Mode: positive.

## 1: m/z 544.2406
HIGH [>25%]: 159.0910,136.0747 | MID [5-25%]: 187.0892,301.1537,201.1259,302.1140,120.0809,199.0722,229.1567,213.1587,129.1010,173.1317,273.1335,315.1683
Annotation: Ion formula probably C26H34N5O8+. A better scan would help confirm this. (p = 0.71). Retention 4.2 min.
Peak assignments: 315.1683 C18H23N2O3+; 301.1537 C17H21N2O3+; 273.1335 C14H17N4O2+; 213.1587 C11H21N2O2+; 201.1259 C14H17O+; 199.0722 C11H9N3O+•; 173.1317 C13H17+; 159.0910 C10H11N2+; 136.0747 C8H10NO+; 129.1010 C6H13N2O+; 120.0809 C8H10N+

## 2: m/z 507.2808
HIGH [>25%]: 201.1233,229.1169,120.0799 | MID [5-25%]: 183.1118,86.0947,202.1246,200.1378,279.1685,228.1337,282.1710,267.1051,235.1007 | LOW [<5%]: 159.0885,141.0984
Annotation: Tentatively CC(C)CC(NC(=O)C(NC(=O)C(N)CCC(=O)O)C(C)C)C(=O)NC(Cc1ccccc1)C(=O)O or a related isomer (C25H38N4O7, [M+H]+). (p = 0.52). Retention 4.2 min.
Peak assignments: 279.1685 C15H23N2O3+; 229.1169 C10H17N2O4+; 228.1337 C10H18N3O3+; 201.1233 C9H17N2O3+; 200.1378 C9H18N3O2+; 183.1118 C9H15N2O2+; 120.0799 C8H10N+

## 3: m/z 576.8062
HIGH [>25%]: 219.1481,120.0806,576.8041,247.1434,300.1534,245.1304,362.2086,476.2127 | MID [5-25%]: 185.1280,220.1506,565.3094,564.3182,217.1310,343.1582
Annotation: Fragments with one fitting formula: 120.0806 C8H10N+. Retention 4.3 min.

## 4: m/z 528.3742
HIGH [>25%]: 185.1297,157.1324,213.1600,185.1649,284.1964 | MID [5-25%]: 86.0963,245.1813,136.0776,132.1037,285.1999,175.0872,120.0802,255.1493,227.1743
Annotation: Ion formula probably C26H50N5O6+. Retention 4.3 min.

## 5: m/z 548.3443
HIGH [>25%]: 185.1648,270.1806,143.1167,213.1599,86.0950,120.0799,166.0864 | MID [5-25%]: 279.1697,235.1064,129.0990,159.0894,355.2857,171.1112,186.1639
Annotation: Ion formula probably C28H46N5O6+. A better scan would help confirm this. (p = 0.74). Retention 4.3 min.
Peak assignments: 279.1697 C15H23N2O3+; 270.1806 C13H24N3O3+; 235.1064 C12H15N2O3+; 213.1599 C11H21N2O2+; 185.1648 C10H21N2O+; 171.1112 C8H15N2O2+; 166.0864 C9H12NO2+; 143.1167 C7H15N2O+; 120.0799 C8H10N+

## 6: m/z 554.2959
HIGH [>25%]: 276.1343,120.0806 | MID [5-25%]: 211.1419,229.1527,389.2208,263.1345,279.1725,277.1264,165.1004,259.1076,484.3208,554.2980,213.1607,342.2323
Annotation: Ion formula probably C29H40N5O6+. (p = 0.69). Retention 4.3 min.
Possible structures for C29H39N5O6 [M+H]+ (probability): 0.04 CC(C)CC(NC(=O)C(N)Cc1ccccc1)C(=O)NC(C)C(=O)NC(Cc1ccccc1)C(=O)NCC(=O)O; 0.04 CC(C)CC(NC(=O)C(CCC(N)=O)NC(=O)C(N)Cc1ccccc1)C(=O)NC(Cc1ccccc1)C(=O)O (in silico); 0.03 CCC(C)C(NC(=O)C(CCC(N)=O)NC(=O)C(N)Cc1ccccc1)C(=O)NC(Cc1ccccc1)C(=O)O (in silico); 0.89 not listed
Peak assignments: 554.2980 C29H40N5O6+ precursor; 389.2208 C25H29N2O2+; 279.1725 C20H23O+; 263.1345 C9H19N4O5+; 259.1076 C14H15N2O3+; 211.1419 C9H17N5O+•; 165.1004 C7H11N5+•; 120.0806 C8H10N+

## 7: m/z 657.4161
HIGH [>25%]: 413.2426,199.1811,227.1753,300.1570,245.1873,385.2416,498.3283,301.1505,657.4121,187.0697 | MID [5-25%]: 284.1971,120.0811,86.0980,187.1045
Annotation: Ion formula probably C31H57N6O9+. (p = 0.56). Retention 4.3 min.
Possible structures for C31H56N6O9 [M+H]+ (probability): 0.11 CCC(C)C(N)C(=O)NC(CCC(=O)O)C(=O)NCC(=O)NC(C(=O)NC(C(=O)NC(CC(C)C)C(=O)O)C(C)CC)C(C)CC (in silico); 0.89 not listed
Peak assignments: 657.4121 C31H57N6O9+ precursor; 245.1873 C15H23N3+•; 227.1753 C12H23N2O2+; 187.0697 C7H11N2O4+; 120.0811 C8H10N+

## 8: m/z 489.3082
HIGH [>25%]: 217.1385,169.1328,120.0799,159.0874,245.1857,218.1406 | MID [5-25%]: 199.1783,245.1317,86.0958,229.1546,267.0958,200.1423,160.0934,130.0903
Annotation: Fragments with one fitting formula: 169.1328 C9H17N2O+, 120.0799 C8H10N+, 86.0958 C5H12N+. Retention 4.3 min.

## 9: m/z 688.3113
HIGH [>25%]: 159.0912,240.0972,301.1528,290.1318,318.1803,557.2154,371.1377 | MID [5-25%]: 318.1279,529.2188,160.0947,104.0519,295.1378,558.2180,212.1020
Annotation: Fragments with one fitting formula: 159.0912 C10H11N2+. Retention 4.4 min.

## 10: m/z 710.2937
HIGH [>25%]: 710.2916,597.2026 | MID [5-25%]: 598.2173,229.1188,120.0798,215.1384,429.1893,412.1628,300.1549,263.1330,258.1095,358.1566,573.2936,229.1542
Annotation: Fragments with one fitting formula: 120.0798 C8H10N+. Retention 4.4 min.

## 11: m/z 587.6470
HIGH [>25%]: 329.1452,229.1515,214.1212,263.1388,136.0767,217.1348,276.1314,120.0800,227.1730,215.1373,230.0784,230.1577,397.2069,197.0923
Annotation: Fragments with one fitting formula: 120.0800 C8H10N+. Retention 4.4 min.

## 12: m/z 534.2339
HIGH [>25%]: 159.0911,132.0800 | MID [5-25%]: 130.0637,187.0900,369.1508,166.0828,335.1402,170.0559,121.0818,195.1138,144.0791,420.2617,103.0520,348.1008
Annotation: Ion formula probably C28H32N5O6+. (p = 0.79). Retention 4.4 min.
Peak assignments: 170.0559 C6H8N3O3+; 159.0911 C10H11N2+; 132.0800 C9H10N+; 130.0637 C9H8N+

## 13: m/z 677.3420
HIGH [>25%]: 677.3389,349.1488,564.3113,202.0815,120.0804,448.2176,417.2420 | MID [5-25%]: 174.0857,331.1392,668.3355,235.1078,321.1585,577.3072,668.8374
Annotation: Fragments with one fitting formula: 174.0857 C6H12N3O3+, 120.0804 C8H10N+. Retention 4.5 min.

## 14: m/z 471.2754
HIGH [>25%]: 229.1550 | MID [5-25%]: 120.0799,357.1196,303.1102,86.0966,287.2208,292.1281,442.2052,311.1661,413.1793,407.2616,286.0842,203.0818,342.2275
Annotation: Fragments with one fitting formula: 120.0799 C8H10N+, 86.0966 C5H12N+. Retention 4.5 min.

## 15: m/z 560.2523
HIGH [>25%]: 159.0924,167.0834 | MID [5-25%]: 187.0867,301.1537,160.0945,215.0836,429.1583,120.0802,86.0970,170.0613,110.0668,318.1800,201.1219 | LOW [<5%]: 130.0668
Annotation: Likely formula C27H37N5O6S ([M+H]+, ion C27H38N5O6S+). Retention 4.6 min.

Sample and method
Source: Homo sapiens
MS platform: maXis
Method: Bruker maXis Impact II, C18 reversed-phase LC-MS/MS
Clinical group: cystic fibrosis
Extract: ethyl acetate and methanol
Material: sputum
Study: Longitudinal CF Sputum Samples
MassIVE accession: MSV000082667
